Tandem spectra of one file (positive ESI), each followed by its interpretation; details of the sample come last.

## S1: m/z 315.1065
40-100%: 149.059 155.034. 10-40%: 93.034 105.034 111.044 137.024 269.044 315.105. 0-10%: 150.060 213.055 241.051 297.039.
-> Candidate ion formulas, none certain: C14H19O8+ (score 0.36, explains 64%). Fragments with one fitting formula: 155.034 C7H7O4+, 111.044 C6H7O2+. It comes off at 0.6 min.

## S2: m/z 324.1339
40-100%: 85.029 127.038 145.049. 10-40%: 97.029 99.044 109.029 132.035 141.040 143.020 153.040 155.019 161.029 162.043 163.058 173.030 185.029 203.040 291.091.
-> Fragments with one fitting formula: 109.029 C6H5O2+, 97.029 C5H5O2+, 85.029 C4H5O2+. It comes off at 0.4 min.

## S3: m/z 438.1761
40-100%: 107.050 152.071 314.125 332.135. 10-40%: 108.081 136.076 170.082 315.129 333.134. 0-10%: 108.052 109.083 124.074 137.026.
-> Ion formula probably C21H28NO9+. (p = 0.83). It comes off at 0.7 min.
Annotated peaks: 333.134 C18H21O6+; 332.135 C14H22NO8+; 314.125 C14H20NO7+; 170.082 C8H12NO3+; 152.071 C8H10NO2+; 136.076 C8H10NO+; 108.081 C7H10N+; 107.050 C7H7O+

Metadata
Source given for the study: food metagenome
Instrument: maXis
Method: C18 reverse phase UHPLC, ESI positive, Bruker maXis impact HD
Setting: solid material, frozen
Extract: ethanol-water (19:1)
Material: Marjoram
Food category: food_source_plant
Study: GFOP - Food - Beverage - Data set 1
